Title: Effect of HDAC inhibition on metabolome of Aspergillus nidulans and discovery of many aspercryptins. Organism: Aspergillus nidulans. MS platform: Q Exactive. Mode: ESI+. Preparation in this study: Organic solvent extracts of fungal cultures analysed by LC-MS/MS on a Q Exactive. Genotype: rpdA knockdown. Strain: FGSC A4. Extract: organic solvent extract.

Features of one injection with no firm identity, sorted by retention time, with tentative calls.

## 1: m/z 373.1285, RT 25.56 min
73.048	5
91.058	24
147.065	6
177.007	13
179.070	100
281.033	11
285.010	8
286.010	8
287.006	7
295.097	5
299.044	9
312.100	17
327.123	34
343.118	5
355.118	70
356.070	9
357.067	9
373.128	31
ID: Ion C20H21O7+, likely [M+H]+ of C20H20O7; structure open.
Fragment ions: 373.128 = C20H21O7+ precursor | 355.118 = C20H19O6+ loss of H2O | 343.118 = C19H19O6+ loss of CH2O | 327.123 = C19H19O5+ loss of CH2O2 | 312.100 = C18H16O5+• | 295.097 = C18H15O4+ loss of C2H6O3 | 179.070 = C10H11O3+ | 147.065 = C6H11O4+

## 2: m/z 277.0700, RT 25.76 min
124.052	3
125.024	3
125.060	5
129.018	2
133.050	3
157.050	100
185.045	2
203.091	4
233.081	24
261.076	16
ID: Ion formula probably C14H13O6+.
Fragment ions: 233.081 = C13H13O4+ loss of CO2 | 157.050 = C7H9O4+ | 125.060 = C7H9O2+

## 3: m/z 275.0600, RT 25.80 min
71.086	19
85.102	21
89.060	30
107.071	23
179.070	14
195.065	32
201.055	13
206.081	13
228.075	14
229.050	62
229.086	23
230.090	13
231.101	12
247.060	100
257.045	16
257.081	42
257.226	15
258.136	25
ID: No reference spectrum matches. No confident formula. Low-mass fragments fit 107.071 C4H11O3+, 89.060 C4H9O2+, 85.102 C6H13+, 71.086 C5H11+. Possible markers: 89.060 (polyethylene glycol unit).

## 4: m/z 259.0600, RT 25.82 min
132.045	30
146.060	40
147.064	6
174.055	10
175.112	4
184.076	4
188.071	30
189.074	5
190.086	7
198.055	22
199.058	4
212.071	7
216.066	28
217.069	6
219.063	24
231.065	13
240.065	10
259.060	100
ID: Probably not a sample metabolite as such: calcium adduct ion, CaC8H15N2O5+.

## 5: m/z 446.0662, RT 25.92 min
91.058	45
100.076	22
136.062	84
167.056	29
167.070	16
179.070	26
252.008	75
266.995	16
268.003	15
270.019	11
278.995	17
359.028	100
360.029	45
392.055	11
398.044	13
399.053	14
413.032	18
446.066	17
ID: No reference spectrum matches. No confident formula. Low-mass fragments fit 136.062 C5H6N5+, 100.076 C5H10NO+. Possible markers: 136.062 (protonated adenine).

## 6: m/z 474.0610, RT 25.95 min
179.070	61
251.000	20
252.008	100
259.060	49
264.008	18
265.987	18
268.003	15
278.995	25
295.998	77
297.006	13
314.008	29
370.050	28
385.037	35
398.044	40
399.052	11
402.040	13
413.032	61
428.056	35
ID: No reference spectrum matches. Formula candidates: C20H16N3O9S+, score 0.11. Mass differences fit CH2O2 to 428.056.

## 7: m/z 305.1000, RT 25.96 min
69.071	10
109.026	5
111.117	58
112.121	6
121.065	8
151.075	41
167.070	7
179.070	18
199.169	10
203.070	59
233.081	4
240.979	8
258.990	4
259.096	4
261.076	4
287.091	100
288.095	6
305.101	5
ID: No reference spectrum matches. No confident formula. Mass differences fit H2O to 287.091. Low-mass fragments fit 121.065 C8H9O+, 111.117 C8H15+, 69.071 C5H9+.

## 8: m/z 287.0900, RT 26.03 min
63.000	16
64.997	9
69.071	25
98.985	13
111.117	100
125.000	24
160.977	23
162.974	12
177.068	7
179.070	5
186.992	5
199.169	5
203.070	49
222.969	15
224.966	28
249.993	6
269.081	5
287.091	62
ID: Ion formula probably C16H15O5+.

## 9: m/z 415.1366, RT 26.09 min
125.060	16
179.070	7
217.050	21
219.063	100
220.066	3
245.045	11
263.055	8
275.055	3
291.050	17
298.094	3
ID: Ion formula probably C20H24NaO8+.
Fragment ions: 291.050 = C14H11O7+ | 263.055 = C13H11O6+ | 245.045 = C13H9O5+ | 219.063 = C10H12NaO4+ | 217.050 = C12H9O4+ | 179.070 = C10H11O3+ | 125.060 = C7H9O2+

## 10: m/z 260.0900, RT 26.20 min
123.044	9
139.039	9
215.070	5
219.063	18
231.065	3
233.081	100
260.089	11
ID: Ion formula probably C12H15NNaO4+. Much of the strong signal is not assigned to this ion.

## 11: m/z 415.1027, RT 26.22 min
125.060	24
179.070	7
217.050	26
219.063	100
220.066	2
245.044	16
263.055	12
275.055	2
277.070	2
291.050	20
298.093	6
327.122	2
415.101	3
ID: Ion formula probably C21H19O9+. Much of the strong signal is not assigned to this ion.

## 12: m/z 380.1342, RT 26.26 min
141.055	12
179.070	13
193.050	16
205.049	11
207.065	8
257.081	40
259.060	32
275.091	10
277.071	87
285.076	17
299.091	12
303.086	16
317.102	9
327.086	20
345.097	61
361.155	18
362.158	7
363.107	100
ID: Ion C18H22NO8+, likely [M+NH4]+ of C18H18O8; structure open.

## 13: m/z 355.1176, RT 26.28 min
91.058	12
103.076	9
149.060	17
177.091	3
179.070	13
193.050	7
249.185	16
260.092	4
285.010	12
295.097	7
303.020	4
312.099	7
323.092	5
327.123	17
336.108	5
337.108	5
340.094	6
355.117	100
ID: Ion C20H19O6+, likely [M+H]+ of C20H18O6; structure open.
Fragment ions: 355.117 = C20H19O6+ precursor | 340.094 = C19H16O6+• | 337.108 = C20H17O5+ loss of H2O | 327.123 = C19H19O5+ loss of CO | 323.092 = C19H15O5+ loss of CH4O | 295.097 = C18H15O4+ loss of C2H4O2 | 193.050 = C10H9O4+ | 179.070 = C10H11O3+ | 177.091 = C11H13O2+ | 149.060 = C9H9O2+ | 103.076 = C5H11O2+

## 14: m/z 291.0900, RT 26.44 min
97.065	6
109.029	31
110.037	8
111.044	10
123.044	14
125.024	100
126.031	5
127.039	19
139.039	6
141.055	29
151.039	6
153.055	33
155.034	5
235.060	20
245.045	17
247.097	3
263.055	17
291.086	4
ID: Ion formula probably C12H19O6S+.
Fragment ions: 155.034 = C7H7O4+ | 153.055 = C8H9O3+ | 151.039 = C8H7O3+ | 141.055 = C7H9O3+ | 139.039 = C7H7O3+ | 127.039 = C6H7O3+ | 125.024 = C6H5O3+ | 123.044 = C7H7O2+ | 111.044 = C6H7O2+ | 109.029 = C6H5O2+ | 97.065 = C6H9O+

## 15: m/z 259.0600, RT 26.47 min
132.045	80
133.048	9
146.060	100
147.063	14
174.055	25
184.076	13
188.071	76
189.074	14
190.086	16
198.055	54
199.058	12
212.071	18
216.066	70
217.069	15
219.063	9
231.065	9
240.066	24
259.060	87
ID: Probably not a sample metabolite as such: calcium adduct ion, CaC8H15N2O5+.

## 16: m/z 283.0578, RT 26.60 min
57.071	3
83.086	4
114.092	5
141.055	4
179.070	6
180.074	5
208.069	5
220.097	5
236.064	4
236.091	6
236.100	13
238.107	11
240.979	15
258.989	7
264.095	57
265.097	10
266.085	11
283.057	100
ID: Ion formula probably C14H12NaO5+. Another ion of the same compound would help confirm this. Much of the strong signal is not assigned to this ion.

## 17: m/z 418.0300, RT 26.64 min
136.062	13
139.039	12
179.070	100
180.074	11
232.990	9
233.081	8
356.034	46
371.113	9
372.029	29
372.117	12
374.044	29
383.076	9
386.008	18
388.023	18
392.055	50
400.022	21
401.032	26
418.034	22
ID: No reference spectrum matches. No confident formula. Low-mass fragments fit 136.062 C5H6N5+.

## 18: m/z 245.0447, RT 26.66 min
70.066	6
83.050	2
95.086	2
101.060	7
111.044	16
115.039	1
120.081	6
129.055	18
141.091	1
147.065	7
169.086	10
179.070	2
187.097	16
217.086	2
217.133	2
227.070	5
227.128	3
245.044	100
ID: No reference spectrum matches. No confident formula. Low-mass fragments fit 101.060 C5H9O2+, 70.066 C4H8N+. Possible markers: 70.066 (proline immonium).

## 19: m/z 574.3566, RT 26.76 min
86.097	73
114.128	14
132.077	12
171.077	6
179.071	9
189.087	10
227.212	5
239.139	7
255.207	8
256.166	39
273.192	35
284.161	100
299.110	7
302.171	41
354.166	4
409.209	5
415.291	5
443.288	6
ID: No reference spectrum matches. No confident formula. Low-mass fragments fit 171.077 C7H11N2O3+, 114.128 C7H16N+, 86.097 C5H12N+. Possible markers: 86.097 (leucine or isoleucine immonium).

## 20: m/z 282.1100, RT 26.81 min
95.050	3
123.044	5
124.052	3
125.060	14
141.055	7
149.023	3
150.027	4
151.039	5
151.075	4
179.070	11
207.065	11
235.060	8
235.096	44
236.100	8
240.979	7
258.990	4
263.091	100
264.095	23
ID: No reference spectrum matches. No confident formula. Low-mass fragments fit 125.060 C7H9O2+, 123.044 C7H7O2+.

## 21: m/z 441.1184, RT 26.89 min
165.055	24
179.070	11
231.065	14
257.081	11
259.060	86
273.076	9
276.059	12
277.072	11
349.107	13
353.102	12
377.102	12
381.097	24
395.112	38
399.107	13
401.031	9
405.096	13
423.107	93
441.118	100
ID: Ion C23H21O9+, likely [M+H]+ of C23H20O9; structure open.
Fragment ions: 441.118 = C23H21O9+ precursor | 381.097 = C21H17O7+ loss of C2H4O2 | 377.102 = C22H17O6+ loss of CH2O2 + H2O | 277.072 = C14H13O6+ | 273.076 = C15H13O5+ | 259.060 = C14H11O5+ | 257.081 = C15H13O4+ | 231.065 = C13H11O4+ | 179.070 = C10H11O3+ | 165.055 = C9H9O3+

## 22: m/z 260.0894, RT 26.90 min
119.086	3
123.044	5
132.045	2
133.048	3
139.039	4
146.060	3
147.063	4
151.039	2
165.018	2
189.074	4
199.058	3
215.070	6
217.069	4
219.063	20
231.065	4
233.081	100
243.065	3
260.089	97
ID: Ion formula probably C12H15NNaO4+.

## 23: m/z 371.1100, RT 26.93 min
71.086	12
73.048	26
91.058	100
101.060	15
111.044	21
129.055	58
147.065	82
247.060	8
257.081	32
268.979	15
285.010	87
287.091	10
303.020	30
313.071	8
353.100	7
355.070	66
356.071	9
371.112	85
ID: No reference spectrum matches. No confident formula. Low-mass fragments fit 129.055 C6H9O3+, 111.044 C6H7O2+, 101.060 C5H9O2+, 71.086 C5H11+.

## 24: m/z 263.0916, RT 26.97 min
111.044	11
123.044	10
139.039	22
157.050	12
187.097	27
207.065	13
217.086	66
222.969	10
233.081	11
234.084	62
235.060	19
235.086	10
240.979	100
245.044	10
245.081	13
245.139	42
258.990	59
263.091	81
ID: Ion C14H15O5+, likely [M+H]+ of C14H14O5; structure open.

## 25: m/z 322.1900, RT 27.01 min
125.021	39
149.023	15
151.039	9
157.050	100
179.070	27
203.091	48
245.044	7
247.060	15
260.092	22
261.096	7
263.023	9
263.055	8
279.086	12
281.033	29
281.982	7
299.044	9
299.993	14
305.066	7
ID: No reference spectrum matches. No confident formula.
